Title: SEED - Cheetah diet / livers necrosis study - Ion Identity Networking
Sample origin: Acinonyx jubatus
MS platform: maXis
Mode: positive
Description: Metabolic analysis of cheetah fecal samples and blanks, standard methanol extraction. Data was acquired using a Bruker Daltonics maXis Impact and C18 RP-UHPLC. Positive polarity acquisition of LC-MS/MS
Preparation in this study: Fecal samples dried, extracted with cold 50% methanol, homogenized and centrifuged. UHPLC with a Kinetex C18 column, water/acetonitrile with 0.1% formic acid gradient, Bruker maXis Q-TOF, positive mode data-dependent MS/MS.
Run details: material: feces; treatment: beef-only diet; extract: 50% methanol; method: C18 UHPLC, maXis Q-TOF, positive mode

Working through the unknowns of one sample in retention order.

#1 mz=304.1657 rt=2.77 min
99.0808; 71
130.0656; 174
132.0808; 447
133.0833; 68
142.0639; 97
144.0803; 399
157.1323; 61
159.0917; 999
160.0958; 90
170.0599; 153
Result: Tentatively tryptophylvaline, CC(C)C(NC(=O)C(N)Cc1c[nH]c2ccccc12)C(=O)O or a related isomer (C16H21N3O3, [M+H]+). Class: Carboxylic acids and derivatives.
Peak formulas, by exact mass: 170.0599: C11H8NO+ (C5H14N2O2 lost); 159.0917: C10H11N2+ (C6H11NO3 lost); 157.1323: C8H17N2O+ (C8H5NO2 lost); 144.0803: C10H10N+ (C6H12N2O3 lost); 142.0639: C10H8N+ (C6H14N2O3 lost); 132.0808: C9H10N+ (C7H12N2O3 lost); 130.0656: C9H8N+ (C7H14N2O3 lost); 99.0808: C6H11O+
Structure candidates for C16H21N3O3 [M+H]+, most likely first: tryptophylvaline, CC(C)C(NC(=O)C(N)Cc1c[nH]c2ccccc12)C(=O)O: 70%; something else: 30%

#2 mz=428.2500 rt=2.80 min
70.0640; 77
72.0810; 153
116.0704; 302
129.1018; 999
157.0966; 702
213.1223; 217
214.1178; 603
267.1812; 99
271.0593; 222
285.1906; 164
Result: Tentatively CC(C)C(NC(=O)CN)C(=O)NCC(=O)NC(C(=O)N1CCCC1C(=O)O)C(C)C or a related isomer (C19H33N5O6, [M+H]+). Class: Polypeptides.
Peak formulas, by exact mass: 285.1906: C13H25N4O3+ (C6H9NO3 lost); 267.1812: C13H23N4O2+ (C6H11NO4 lost); 214.1178: C9H16N3O3+; 213.1223: C10H17N2O3+; 157.0966: C7H13N2O2+; 129.1018: C6H13N2O+; 116.0704: C5H10NO2+; 72.0810: C4H10N+; 70.0640: C4H8N+
Structure candidates for C19H33N5O6 [M+H]+, most likely first: CC(C)C(NC(=O)CN)C(=O)NCC(=O)NC(C(=O)N1CCCC1C(=O)O)C(C)C: 60%; something else: 40%

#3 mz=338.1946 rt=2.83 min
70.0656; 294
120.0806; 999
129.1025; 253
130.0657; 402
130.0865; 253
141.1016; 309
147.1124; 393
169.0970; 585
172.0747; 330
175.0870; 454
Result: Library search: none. Formula: undetermined. Fragments with one fitting formula: 147.1124 C6H15N2O2+, 130.0865 C6H12NO2+, 129.1025 C6H13N2O+, 120.0806 C8H10N+, 70.0656 C4H8N+. Often a marker: 120.0806 (phenylalanine immonium), 70.0656 (proline immonium); isomers are possible.

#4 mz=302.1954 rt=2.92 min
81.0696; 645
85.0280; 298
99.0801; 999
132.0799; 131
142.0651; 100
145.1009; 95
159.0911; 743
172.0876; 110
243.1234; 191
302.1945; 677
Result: Best ion formula, uncertain: C15H28NO5+.
Peak formulas, by exact mass: 302.1945: precursor; 243.1234: C12H19O5+ (C3H9N lost); 172.0876: C12H12O+•; 145.1009: C11H13+ (C4H15NO5 lost); 142.0651: C10H8N+ (C5H20O5 lost); 132.0799: C9H10N+ (C6H18O5 lost); 99.0801: C6H11O+; 85.0280: C4H5O2+; 81.0696: C6H9+

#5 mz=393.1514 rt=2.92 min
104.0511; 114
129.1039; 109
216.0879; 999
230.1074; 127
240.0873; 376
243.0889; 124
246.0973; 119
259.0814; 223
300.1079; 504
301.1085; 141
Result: C16H21N6O6+; most likely C16H20N6O6 as [M+H]+. No structure assigned.
Peak formulas, by exact mass: 300.1079: C14H14N5O3+ (C2H7NO3 lost); 259.0814: C12H11N4O3+ (C4H10N2O3 lost); 216.0879: C10H10N5O+ (C6H11NO5 lost)
Structure candidates for C16H20N6O6 [M+H]+, most likely first: COC(=O)NC(C(=O)OC)C(O)Cc1c(C)nc2n(C)c3nc[nH]c3c(=O)n12: 54%; something else: 46%

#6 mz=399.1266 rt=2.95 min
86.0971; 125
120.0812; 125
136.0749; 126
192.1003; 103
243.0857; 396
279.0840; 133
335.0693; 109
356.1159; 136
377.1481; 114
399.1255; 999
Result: [M+Na]+ of C17H20N4O6; best candidate, uncertain: Riboflavin, Cc1cc2nc3c(=O)[nH]c(=O)nc-3n(CC(O)C(O)C(O)CO)c2cc1C. Class: Pteridines and derivatives.
Peak formulas, by exact mass: 399.1255: precursor; 192.1003: C9H12N4O+•; 136.0749: C8H10NO+; 120.0812: C8H10N+; 86.0971: C5H12N+
Structure candidates for C17H20N4O6 [M+Na]+, most likely first: Riboflavin, Cc1cc2nc3c(=O)[nH]c(=O)nc-3n(CC(O)C(O)C(O)CO)c2cc1C: 58%; Cc1ccc2c(nc3c(=O)[nH]c(=O)nc-3n2CC(O)C(O)C(O)CO)c1C: 3%; something else: 39%

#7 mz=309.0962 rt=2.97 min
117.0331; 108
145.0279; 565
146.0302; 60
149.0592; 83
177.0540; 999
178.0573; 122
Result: C15H17O7+; most likely C15H16O7 as [M+H]+. No structure assigned.
Peak formulas, by exact mass: 177.0540: C10H9O3+ (C5H8O4 lost); 149.0592: C9H9O2+ (C6H8O5 lost); 145.0279: C9H5O2+ (C6H12O5 lost); 117.0331: C8H5O+ (C7H12O6 lost)

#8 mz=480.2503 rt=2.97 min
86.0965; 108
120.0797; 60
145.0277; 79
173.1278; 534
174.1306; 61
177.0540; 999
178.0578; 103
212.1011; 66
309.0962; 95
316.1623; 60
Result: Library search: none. Formula: undetermined. Fragments with one fitting formula: 120.0797 C8H10N+, 86.0965 C5H12N+.
